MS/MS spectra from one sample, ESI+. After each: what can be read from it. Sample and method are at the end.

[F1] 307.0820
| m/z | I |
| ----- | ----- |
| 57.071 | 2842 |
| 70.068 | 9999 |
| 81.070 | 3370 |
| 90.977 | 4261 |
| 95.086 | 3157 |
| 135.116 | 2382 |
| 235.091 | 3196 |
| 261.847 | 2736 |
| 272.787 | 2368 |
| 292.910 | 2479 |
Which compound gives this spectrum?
By mass alone: 95.086 C7H11+, 81.070 C6H9+, 57.071 C4H9+. Eluted at 10.5 min.

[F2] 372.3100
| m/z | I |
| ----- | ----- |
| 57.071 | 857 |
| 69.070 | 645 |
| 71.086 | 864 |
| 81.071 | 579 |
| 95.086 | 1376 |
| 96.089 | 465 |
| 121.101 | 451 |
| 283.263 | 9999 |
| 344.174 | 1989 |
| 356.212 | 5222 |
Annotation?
Ion formula probably C21H42NO4+. Eluted at 10.5 min.
Peaks:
57.071 C4H9+
69.070 C5H9+
71.086 C5H11+
81.071 C6H9+
95.086 C7H11+
121.101 C9H13+
283.263 C18H35O2+ (C3H7NO2 lost)

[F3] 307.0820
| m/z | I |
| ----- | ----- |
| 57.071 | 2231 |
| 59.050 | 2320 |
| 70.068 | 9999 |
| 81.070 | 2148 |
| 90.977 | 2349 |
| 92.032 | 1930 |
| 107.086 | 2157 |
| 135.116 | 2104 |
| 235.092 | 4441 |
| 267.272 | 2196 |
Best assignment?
By mass alone: 107.086 C8H11+, 81.070 C6H9+, 59.050 C3H7O+, 57.071 C4H9+. Eluted at 10.5 min.

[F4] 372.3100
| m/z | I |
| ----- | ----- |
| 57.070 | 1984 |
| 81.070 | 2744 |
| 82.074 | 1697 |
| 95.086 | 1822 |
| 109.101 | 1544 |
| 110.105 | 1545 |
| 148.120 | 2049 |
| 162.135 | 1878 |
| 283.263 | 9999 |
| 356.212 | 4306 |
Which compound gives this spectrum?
Ion formula probably C21H42NO4+. Eluted at 10.5 min.
Peaks:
57.070 C4H9+
81.070 C6H9+
95.086 C7H11+
109.101 C8H13+
283.263 C18H35O2+ (C3H7NO2 lost)

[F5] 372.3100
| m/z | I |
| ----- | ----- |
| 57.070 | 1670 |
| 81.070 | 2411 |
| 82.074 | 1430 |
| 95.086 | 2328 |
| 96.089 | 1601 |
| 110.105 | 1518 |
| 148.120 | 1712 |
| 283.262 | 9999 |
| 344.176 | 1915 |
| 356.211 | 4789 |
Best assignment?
Ion formula probably C21H42NO4+. Eluted at 10.5 min.
Peaks:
57.070 C4H9+
81.070 C6H9+
95.086 C7H11+
283.262 C18H35O2+ (C3H7NO2 lost)

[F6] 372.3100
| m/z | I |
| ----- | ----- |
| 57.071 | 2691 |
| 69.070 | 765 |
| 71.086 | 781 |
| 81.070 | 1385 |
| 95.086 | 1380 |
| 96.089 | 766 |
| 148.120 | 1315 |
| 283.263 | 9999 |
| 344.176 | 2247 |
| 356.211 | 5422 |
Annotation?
Ion formula probably C21H42NO4+. Eluted at 10.5 min.
Peaks:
57.071 C4H9+
69.070 C5H9+
71.086 C5H11+
81.070 C6H9+
95.086 C7H11+
283.263 C18H35O2+ (C3H7NO2 lost)

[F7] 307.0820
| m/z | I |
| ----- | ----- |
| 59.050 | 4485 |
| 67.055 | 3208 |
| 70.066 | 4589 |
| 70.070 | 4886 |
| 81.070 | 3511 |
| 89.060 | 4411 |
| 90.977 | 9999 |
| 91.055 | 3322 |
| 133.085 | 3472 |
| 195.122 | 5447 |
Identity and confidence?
Ion formula probably C16H11N4O3+. The call may need more than this one scan. Eluted at 10.6 min.

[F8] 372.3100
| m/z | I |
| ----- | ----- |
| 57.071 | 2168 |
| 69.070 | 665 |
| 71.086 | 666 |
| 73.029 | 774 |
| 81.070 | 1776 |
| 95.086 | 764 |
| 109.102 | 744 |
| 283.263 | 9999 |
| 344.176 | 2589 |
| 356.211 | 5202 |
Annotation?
Ion formula probably C21H42NO4+. Eluted at 10.6 min.
Peaks:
57.071 C4H9+
69.070 C5H9+
71.086 C5H11+
73.029 C3H5O2+
81.070 C6H9+
95.086 C7H11+
109.102 C8H13+
283.263 C18H35O2+ (C3H7NO2 lost)

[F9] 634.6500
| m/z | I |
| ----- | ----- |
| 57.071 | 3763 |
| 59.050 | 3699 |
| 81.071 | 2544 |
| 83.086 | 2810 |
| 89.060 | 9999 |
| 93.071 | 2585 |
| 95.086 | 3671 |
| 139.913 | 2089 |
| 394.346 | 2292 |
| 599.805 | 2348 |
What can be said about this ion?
Tentatively [(Z)-docos-13-enyl] (Z)-icos-11-enoate, CCCCCCCCC=CCCCCCCCCCCCCOC(=O)CCCCCCCCCC=CCCCCCCCC or a related isomer (C42H80O2, [M+NH4]+). Eluted at 10.6 min.
Candidates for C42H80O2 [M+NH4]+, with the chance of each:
[(9Z,18E)-tetraconta-9,18-dienyl] acetate, CCCCCCCCCCCCCCCCCCCCCC=CCCCCCCCC=CCCCCCCCCOC(C)=O: 0.08
[(Z)-docos-13-enyl] (Z)-icos-11-enoate, CCCCCCCCC=CCCCCCCCCCCCCOC(=O)CCCCCCCCCC=CCCCCCCCC: 0.07
[(Z)-hexacos-12-enyl] (Z)-hexadec-6-enoate, CCCCCCCCCC=CCCCCC(=O)OCCCCCCCCCCCC=CCCCCCCCCCCCCC: 0.05
[(Z)-hexacos-10-enyl] (Z)-hexadec-6-enoate, CCCCCCCCCC=CCCCCC(=O)OCCCCCCCCCC=CCCCCCCCCCCCCCCC: 0.05
[(Z)-hexacos-19-enyl] (Z)-hexadec-6-enoate, CCCCCCC=CCCCCCCCCCCCCCCCCCCOC(=O)CCCCC=CCCCCCCCCC: 0.05
something else: 0.70
Peaks:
57.071 C4H9+
59.050 C3H7O+
81.071 C6H9+
83.086 C6H11+
93.071 C7H9+
95.086 C7H11+

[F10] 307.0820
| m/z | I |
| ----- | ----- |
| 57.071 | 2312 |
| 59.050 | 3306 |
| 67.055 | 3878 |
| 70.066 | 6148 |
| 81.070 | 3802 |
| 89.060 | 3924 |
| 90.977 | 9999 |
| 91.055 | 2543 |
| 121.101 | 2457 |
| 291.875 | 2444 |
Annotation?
Ion formula probably C16H11N4O3+. The call may need more than this one scan. Eluted at 10.6 min.

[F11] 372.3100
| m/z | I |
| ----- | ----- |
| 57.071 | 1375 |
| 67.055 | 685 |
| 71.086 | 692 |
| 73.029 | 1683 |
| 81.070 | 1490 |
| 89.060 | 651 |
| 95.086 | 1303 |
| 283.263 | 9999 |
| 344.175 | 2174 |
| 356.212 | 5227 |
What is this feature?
Ion formula probably C21H42NO4+. Eluted at 10.6 min.
Peaks:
57.071 C4H9+
67.055 C5H7+
71.086 C5H11+
73.029 C3H5O2+
81.070 C6H9+
95.086 C7H11+
283.263 C18H35O2+ (C3H7NO2 lost)

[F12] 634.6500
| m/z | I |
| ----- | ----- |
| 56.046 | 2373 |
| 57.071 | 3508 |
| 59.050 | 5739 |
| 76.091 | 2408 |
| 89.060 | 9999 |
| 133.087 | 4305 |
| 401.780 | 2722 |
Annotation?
Ion formula probably C42H84NO2+. Eluted at 10.6 min.
Peaks:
57.071 C4H9+
59.050 C3H7O+

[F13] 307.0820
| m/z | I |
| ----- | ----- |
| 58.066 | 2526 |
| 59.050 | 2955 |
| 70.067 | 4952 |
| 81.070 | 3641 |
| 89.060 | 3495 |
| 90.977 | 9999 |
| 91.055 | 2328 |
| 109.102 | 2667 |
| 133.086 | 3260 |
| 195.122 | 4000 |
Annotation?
By mass alone: 109.102 C8H13+, 91.055 C7H7+, 89.060 C4H9O2+, 81.070 C6H9+, 59.050 C3H7O+, 58.066 C3H8N+. Possible markers: 91.055 (benzyl or tropylium), 89.060 (polyethylene glycol unit). Eluted at 10.6 min.

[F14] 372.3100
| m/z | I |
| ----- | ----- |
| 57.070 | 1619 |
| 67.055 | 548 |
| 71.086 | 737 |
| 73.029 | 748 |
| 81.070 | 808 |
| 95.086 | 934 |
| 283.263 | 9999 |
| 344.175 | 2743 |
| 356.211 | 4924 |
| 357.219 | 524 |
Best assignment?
Ion formula probably C21H42NO4+. This scan alone may not settle the call. Eluted at 10.6 min.
Peaks:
57.070 C4H9+
67.055 C5H7+
71.086 C5H11+
73.029 C3H5O2+
81.070 C6H9+
95.086 C7H11+
283.263 C18H35O2+ (C3H7NO2 lost)

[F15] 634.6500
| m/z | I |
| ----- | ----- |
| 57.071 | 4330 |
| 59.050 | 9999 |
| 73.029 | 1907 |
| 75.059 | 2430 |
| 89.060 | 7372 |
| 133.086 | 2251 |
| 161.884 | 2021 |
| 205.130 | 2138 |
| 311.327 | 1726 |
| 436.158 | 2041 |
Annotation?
Ion formula probably C42H84NO2+. This scan alone may not settle the call. Eluted at 10.6 min.
Peaks:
57.071 C4H9+
59.050 C3H7O+
73.029 C3H5O2+

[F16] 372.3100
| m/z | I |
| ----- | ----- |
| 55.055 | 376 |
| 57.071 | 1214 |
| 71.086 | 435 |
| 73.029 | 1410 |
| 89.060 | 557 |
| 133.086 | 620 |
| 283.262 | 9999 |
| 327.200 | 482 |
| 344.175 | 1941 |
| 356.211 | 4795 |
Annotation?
Ion formula probably C21H42NO4+. This scan alone may not settle the call. Eluted at 10.6 min.
Peaks:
57.071 C4H9+
71.086 C5H11+
73.029 C3H5O2+
283.262 C18H35O2+ (C3H7NO2 lost)

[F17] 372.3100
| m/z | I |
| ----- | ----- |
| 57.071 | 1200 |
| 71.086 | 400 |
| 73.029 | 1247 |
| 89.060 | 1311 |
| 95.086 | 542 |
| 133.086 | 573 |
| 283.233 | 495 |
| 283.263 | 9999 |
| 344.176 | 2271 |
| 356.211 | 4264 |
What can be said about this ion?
Ion formula probably C21H42NO4+. This scan alone may not settle the call. Eluted at 10.6 min.
Peaks:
57.071 C4H9+
73.029 C3H5O2+
95.086 C7H11+
283.263 C18H35O2+ (C3H7NO2 lost)

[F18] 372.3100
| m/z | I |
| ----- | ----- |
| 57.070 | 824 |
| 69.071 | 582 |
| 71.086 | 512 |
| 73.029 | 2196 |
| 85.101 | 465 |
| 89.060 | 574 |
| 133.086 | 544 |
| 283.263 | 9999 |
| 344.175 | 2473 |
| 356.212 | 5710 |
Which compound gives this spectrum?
Ion formula probably C21H42NO4+. This scan alone may not settle the call. Eluted at 10.7 min.
Peaks:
57.070 C4H9+
69.071 C5H9+
71.086 C5H11+
73.029 C3H5O2+
85.101 C6H13+
283.263 C18H35O2+ (C3H7NO2 lost)

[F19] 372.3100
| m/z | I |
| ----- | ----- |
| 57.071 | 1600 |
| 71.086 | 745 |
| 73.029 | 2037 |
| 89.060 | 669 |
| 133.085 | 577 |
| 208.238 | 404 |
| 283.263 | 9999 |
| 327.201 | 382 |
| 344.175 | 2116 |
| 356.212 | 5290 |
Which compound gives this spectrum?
Ion formula probably C21H42NO4+. This scan alone may not settle the call. Eluted at 10.7 min.
Peaks:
57.071 C4H9+
71.086 C5H11+
73.029 C3H5O2+
283.263 C18H35O2+ (C3H7NO2 lost)

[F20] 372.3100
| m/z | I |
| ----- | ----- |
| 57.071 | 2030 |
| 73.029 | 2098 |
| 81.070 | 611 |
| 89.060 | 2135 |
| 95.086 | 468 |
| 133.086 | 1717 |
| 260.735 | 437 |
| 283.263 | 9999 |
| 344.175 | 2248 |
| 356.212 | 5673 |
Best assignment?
Ion formula probably C21H42NO4+. This scan alone may not settle the call. Eluted at 10.7 min.
Peaks:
57.071 C4H9+
73.029 C3H5O2+
81.070 C6H9+
95.086 C7H11+
283.263 C18H35O2+ (C3H7NO2 lost)

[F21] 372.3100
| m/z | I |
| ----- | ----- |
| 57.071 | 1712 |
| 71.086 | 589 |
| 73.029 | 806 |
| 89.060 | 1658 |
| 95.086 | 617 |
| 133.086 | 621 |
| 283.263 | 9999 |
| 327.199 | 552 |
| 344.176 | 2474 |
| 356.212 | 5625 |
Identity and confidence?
Ion formula probably C21H42NO4+. This scan alone may not settle the call. Eluted at 10.7 min.
Peaks:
57.071 C4H9+
71.086 C5H11+
73.029 C3H5O2+
95.086 C7H11+
283.263 C18H35O2+ (C3H7NO2 lost)

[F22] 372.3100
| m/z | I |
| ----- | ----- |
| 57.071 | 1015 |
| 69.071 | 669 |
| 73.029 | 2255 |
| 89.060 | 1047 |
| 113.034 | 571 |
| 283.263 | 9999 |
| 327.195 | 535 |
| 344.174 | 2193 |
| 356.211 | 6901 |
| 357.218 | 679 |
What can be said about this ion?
Ion formula probably C21H42NO4+. This scan alone may not settle the call. Eluted at 10.7 min.
Peaks:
57.071 C4H9+
69.071 C5H9+
73.029 C3H5O2+
283.263 C18H35O2+ (C3H7NO2 lost)

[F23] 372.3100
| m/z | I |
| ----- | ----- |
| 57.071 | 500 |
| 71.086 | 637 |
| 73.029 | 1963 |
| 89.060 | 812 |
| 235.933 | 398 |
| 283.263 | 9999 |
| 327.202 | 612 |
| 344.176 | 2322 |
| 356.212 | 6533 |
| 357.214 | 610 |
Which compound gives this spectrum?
Ion formula probably C21H42NO4+. The call may need more than this one scan. Eluted at 10.8 min.
Peaks:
57.071 C4H9+
71.086 C5H11+
73.029 C3H5O2+
283.263 C18H35O2+ (C3H7NO2 lost)

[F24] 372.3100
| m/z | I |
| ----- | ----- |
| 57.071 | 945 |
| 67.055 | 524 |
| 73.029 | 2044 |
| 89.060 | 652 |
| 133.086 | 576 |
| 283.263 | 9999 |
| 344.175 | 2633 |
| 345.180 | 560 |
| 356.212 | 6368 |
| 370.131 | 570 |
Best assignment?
Ion formula probably C21H42NO4+. The call may need more than this one scan. Eluted at 10.8 min.
Peaks:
57.071 C4H9+
67.055 C5H7+
73.029 C3H5O2+
283.263 C18H35O2+ (C3H7NO2 lost)

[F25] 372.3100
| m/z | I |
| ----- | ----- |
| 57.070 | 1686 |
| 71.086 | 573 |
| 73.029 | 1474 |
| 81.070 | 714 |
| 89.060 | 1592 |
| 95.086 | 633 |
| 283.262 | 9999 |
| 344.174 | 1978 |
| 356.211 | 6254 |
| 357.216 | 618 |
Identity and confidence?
Ion formula probably C21H42NO4+. The call may need more than this one scan. Eluted at 10.8 min.
Peaks:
57.070 C4H9+
71.086 C5H11+
73.029 C3H5O2+
81.070 C6H9+
95.086 C7H11+
283.262 C18H35O2+ (C3H7NO2 lost)

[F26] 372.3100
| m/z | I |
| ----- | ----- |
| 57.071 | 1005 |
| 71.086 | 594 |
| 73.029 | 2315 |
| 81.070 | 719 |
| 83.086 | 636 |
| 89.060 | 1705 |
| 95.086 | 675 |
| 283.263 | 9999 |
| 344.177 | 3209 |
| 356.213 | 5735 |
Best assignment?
Ion formula probably C21H42NO4+. The call may need more than this one scan. Eluted at 10.8 min.
Peaks:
57.071 C4H9+
71.086 C5H11+
73.029 C3H5O2+
81.070 C6H9+
83.086 C6H11+
95.086 C7H11+
283.263 C18H35O2+ (C3H7NO2 lost)

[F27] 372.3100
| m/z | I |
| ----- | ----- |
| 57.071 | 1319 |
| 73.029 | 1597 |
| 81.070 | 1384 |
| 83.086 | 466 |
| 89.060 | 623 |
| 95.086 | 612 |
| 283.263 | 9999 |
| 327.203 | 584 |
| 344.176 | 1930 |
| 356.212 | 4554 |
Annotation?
Ion formula probably C21H42NO4+. The call may need more than this one scan. Eluted at 10.8 min.
Peaks:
57.071 C4H9+
73.029 C3H5O2+
81.070 C6H9+
83.086 C6H11+
95.086 C7H11+
283.263 C18H35O2+ (C3H7NO2 lost)

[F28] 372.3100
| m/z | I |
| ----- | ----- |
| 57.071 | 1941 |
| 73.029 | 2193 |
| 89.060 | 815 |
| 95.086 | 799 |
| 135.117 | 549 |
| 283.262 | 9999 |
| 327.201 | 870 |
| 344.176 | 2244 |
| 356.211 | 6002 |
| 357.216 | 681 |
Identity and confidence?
Ion formula probably C21H42NO4+. The call may need more than this one scan. Eluted at 10.9 min.
Peaks:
57.071 C4H9+
73.029 C3H5O2+
95.086 C7H11+
135.117 C10H15+
283.262 C18H35O2+ (C3H7NO2 lost)

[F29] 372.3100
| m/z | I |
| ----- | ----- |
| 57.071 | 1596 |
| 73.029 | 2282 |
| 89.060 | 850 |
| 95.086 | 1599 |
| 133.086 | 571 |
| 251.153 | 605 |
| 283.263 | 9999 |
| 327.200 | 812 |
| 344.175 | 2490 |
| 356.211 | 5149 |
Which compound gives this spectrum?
Ion formula probably C21H42NO4+. The call may need more than this one scan. Eluted at 10.9 min.
Peaks:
57.071 C4H9+
73.029 C3H5O2+
95.086 C7H11+
283.263 C18H35O2+ (C3H7NO2 lost)

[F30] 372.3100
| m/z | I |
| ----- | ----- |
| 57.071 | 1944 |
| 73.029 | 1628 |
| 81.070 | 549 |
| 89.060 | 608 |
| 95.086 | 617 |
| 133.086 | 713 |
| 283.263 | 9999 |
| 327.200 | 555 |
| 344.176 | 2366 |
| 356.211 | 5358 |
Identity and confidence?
Ion formula probably C21H42NO4+. The call may need more than this one scan. Eluted at 10.9 min.
Peaks:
57.071 C4H9+
73.029 C3H5O2+
81.070 C6H9+
95.086 C7H11+
283.263 C18H35O2+ (C3H7NO2 lost)

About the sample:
Sample origin: Papio
Acquired on: Q Exactive
Preparation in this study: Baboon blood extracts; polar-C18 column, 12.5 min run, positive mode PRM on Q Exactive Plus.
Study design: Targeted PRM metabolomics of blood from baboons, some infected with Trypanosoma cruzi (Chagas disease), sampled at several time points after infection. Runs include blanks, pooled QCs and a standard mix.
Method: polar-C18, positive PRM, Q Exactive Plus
Material: blood
Project: Massive UTEP BB Pos PRM 04192019
